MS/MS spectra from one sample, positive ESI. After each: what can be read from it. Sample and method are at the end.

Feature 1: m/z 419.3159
TRACE:
85.1017 [C6H13+] / 88.1130 / 167.0298 / 257.0019 / 275.1618 [C17H23O3+] / 293.1735 [C17H25O4+] / 301.1350 / 340.9344 / 358.9423 / 378.1364
MINOR:
71.0864 [C5H11+] / 127.1475 [C9H19+]
MAJOR:
149.0233 [C8H5O3+]
DOMINANT:
419.3137 [precursor]
-> Likely Diisononyl phthalate, CC(C)CCCCCCOC(=O)c1ccccc1C(=O)OCCCCCCC(C)C or a close isomer (C26H42O4, [M+H]+). Class: Benzene and substituted derivatives. Confidence 0.74. It comes off at 7.9 min.
Chance of each structure for C26H42O4 [M+H]+: Diisononyl phthalate, CC(C)CCCCCCOC(=O)c1ccccc1C(=O)OCCCCCCC(C)C, p=74%; Bis(3,5,5-trimethylhexyl) phthalate, CC(CCOC(=O)c1ccccc1C(=O)OCCC(C)CC(C)(C)C)CC(C)(C)C, p=8%; none of these, p=18%

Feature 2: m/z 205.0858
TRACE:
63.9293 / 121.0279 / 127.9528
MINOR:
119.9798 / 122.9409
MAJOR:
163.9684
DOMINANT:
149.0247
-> Tentative composition C12H13O3+. This scan alone may not settle the call. It comes off at 8.0 min.

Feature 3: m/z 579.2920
MINOR:
579.2903 [precursor]
DOMINANT:
301.1394 [C16H22NaO4+]
-> Tentative composition C32H44NaO8+. This scan alone may not settle the call. Confidence 0.74. It comes off at 8.0 min.

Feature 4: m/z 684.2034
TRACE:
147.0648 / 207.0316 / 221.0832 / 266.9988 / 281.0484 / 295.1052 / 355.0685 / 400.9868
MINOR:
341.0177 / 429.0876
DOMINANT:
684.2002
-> Reads as siloxane background ion. Confidence 0.95. It comes off at 8.1 min.

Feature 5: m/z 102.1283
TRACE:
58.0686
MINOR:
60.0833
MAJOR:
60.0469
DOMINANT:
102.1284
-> Tentative composition C6H16N+. It comes off at 8.2 min.

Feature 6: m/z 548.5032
TRACE:
107.0460 / 205.1268
MINOR:
149.0591 [C9H9O2+] / 167.0670 / 475.4402 / 531.4915
MAJOR:
419.3517 [C27H47O3+]
DOMINANT:
475.4128 [C31H55O3+ loss of C4H11N] / 548.5013 [precursor]
-> Likely Irganox 1076, CCCCCCCCCCCCCCCCCCOC(=O)CCc1cc(C(C)(C)C)c(O)c(C(C)(C)C)c1 or a close isomer (C35H62O3, [M+NH4]+). Class: Fatty Acyls. Confidence 0.75. It comes off at 8.2 min.
Chance of each structure for C35H62O3 [M+NH4]+: Irganox 1076, CCCCCCCCCCCCCCCCCCOC(=O)CCc1cc(C(C)(C)C)c(O)c(C(C)(C)C)c1, p=75%; octadecyl 3-(2,3-ditert-butyl-4-hydroxyphenyl)propanoate, CCCCCCCCCCCCCCCCCCOC(=O)CCc1ccc(O)c(C(C)(C)C)c1C(C)(C)C, p=3%; none of these, p=22%

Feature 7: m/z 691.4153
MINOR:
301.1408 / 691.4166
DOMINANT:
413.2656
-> Tentative composition C40H60NaO8+. This scan alone may not settle the call. Confidence 0.69. It comes off at 8.2 min.
Chance of each structure for C40H60O8 [M+Na]+: CCC(C)C(=O)c1c(O)c(CC=C(C)C)c(O)c(C(CCCCC(C)C)c2c(O)c(CC=C(C)C)c(O)c(C(O)C(C)CC)c2O)c1O (in silico), p=11%; none of these, p=89%

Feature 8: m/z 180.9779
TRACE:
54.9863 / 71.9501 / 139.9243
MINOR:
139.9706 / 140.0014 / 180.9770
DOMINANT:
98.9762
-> Reads as inorganic or metal-containing ion. Confidence 0.80. It comes off at 8.4 min.

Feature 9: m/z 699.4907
TRACE:
697.2679
MINOR:
579.5327 [C35H72NaO4+] / 601.5161 [C37H70NaO4+ loss of H3PO4]
DOMINANT:
699.4883 [precursor]
-> C37H73NaO8P+; most likely C37H73O8P as [M+Na]+. No structure assigned. Class: Glycerophospholipids. Confidence 0.80. It comes off at 8.5 min.

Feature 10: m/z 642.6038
MINOR:
642.6004 [precursor]
MAJOR:
341.3032 [C21H41O3+]
DOMINANT:
607.5603 [C39H75O4+ loss of H2O + NH3]
-> Tentative composition C39H80NO5+. It comes off at 8.8 min.

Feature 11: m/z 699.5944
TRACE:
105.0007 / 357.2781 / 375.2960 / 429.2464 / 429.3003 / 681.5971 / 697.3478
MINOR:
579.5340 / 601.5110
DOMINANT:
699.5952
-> Reads as inorganic or metal-containing ion. Confidence 0.80. It comes off at 9.1 min.

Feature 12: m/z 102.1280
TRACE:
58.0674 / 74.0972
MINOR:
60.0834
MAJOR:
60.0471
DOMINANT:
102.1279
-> Tentative composition C6H16N+. It comes off at 9.9 min.

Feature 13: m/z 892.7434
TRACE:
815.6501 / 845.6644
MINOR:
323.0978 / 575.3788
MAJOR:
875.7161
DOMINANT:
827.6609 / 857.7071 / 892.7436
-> Losses from the precursor: NH3 to 875.7161, H2O + NH3 to 857.7071. No confident formula. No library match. It comes off at 10.6 min.

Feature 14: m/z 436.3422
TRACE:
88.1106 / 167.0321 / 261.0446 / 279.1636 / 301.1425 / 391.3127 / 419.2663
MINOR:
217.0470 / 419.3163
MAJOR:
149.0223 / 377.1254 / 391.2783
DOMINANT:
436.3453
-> Tentative composition C26H46NO4+. This ion alone may not settle the call. It comes off at 10.7 min.

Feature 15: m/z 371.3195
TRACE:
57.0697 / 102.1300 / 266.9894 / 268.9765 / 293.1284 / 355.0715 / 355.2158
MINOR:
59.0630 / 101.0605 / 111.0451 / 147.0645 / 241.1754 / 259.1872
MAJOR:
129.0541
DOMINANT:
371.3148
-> Small ions: 111.0451 C6H7O2+, 101.0605 C5H9O2+, 57.0697 C4H9+. No confident formula. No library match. It comes off at 10.7 min.

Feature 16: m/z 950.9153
TRACE:
60.0832 / 100.1135 / 579.5344 [C37H71O4+] / 579.5684 [C38H75O3+]
MINOR:
102.1276
DOMINANT:
950.9047 [precursor]
-> Tentative composition C60H120NO6+. Confidence 0.77. It comes off at 10.9 min.

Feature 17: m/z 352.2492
MAJOR:
352.2473 [precursor]
DOMINANT:
74.0975 [C4H12N+]
-> Tentative composition C20H34NO4+. This scan alone may not settle the call. Confidence 0.90. It comes off at 11.2 min.

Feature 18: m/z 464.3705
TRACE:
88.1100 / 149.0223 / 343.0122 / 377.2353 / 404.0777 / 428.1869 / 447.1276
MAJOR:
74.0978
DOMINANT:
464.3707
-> Tentative composition C28H50NO4+. This scan alone may not settle the call. It comes off at 11.3 min.

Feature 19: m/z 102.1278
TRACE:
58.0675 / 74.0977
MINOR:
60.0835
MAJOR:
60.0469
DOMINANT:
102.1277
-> Tentative composition C6H16N+. It comes off at 11.4 min.

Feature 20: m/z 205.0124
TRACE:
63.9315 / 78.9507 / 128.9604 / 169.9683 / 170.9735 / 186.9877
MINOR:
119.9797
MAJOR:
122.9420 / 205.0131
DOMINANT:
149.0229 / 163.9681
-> Tentative composition C10H5O5+. This scan alone may not settle the call. Much of the strong signal is not assigned to this ion. It comes off at 11.4 min.

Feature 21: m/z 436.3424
TRACE:
88.1107 [C5H14N+] / 167.0332 [C8H7O4+] / 167.0402 / 217.0539 / 261.1500 / 279.1542 / 391.3109 / 395.0889 / 395.1358 / 401.2991 / 419.3134 [C26H43O4+ loss of NH3]
MINOR:
261.0406 / 395.1006
MAJOR:
149.0227 [C8H5O3+] / 377.1284 / 391.2824 [C24H39O4+ loss of C2H7N]
DOMINANT:
436.3400 [precursor]
-> Tentative composition C26H46NO4+. The call may need more than this one scan. Confidence 0.62. It comes off at 11.5 min.

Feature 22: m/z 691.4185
MINOR:
301.1405 [C16H22NaO4+]
MAJOR:
691.4169 [precursor]
DOMINANT:
413.2655
-> Tentative composition C40H60NaO8+. This scan alone may not settle the call. Confidence 0.85. It comes off at 11.6 min.

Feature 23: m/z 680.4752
MINOR:
495.2637 [C30H40O4P+] / 551.3320 [C34H48O4P+] / 607.3848
DOMINANT:
663.4515 [C42H64O4P+ loss of NH3]
-> Likely Tris(2,4-di-tert-butylphenyl)phosphate, CC(C)(C)c1ccc(OP(=O)(Oc2ccc(C(C)(C)C)cc2C(C)(C)C)Oc2ccc(C(C)(C)C)cc2C(C)(C)C)c(C(C)(C)C)c1 or a close isomer (C42H63O4P, [M+NH4]+). Class: Organic phosphoric acids and derivatives. Confidence 0.78. It comes off at 11.7 min.
Chance of each structure for C42H63O4P [M+NH4]+: Tris(2,4-di-tert-butylphenyl)phosphate, CC(C)(C)c1ccc(OP(=O)(Oc2ccc(C(C)(C)C)cc2C(C)(C)C)Oc2ccc(C(C)(C)C)cc2C(C)(C)C)c(C(C)(C)C)c1, p=36%; tris(3,5-ditert-butylphenyl) phosphate, CC(C)(C)c1cc(OP(=O)(Oc2cc(C(C)(C)C)cc(C(C)(C)C)c2)Oc2cc(C(C)(C)C)cc(C(C)(C)C)c2)cc(C(C)(C)C)c1, p=4%; none of these, p=60%

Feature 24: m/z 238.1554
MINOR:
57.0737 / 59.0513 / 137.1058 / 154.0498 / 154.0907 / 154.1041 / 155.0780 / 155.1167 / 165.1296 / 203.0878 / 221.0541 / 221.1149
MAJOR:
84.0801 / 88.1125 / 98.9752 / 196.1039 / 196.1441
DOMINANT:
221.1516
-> Losses from the precursor: C2H2O to 196.1441. Small ions: 88.1125 C5H14N+, 84.0801 C5H10N+. Commonly read as 84.0801 (lysine or pipecolate immonium), though other structures fit. No confident formula. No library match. It comes off at 11.8 min.

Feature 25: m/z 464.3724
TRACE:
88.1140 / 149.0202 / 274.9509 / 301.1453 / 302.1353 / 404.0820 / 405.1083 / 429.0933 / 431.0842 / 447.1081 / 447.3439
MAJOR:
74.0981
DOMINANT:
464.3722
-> Tentative composition C28H50NO4+. It comes off at 11.8 min.

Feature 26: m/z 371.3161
TRACE:
88.1133 / 101.0617 / 102.1242 / 244.9912 / 310.9023 / 310.9213 / 311.1911 / 354.2207 / 354.3725 / 355.0721
MINOR:
59.0629 / 111.0441 [C6H7O2+] / 147.0647 [C6H11O4+] / 241.1780 [C14H25O3+] / 259.1926 / 268.9759
MAJOR:
129.0537 [C6H9O3+]
DOMINANT:
371.3152 [precursor]
-> Tentative composition C22H43O4+. This scan alone may not settle the call. Confidence 0.87. It comes off at 11.9 min.

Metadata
Method: positive mode QTOF lipidomics
Run type: standard
Material: lipid standard mixture
Project: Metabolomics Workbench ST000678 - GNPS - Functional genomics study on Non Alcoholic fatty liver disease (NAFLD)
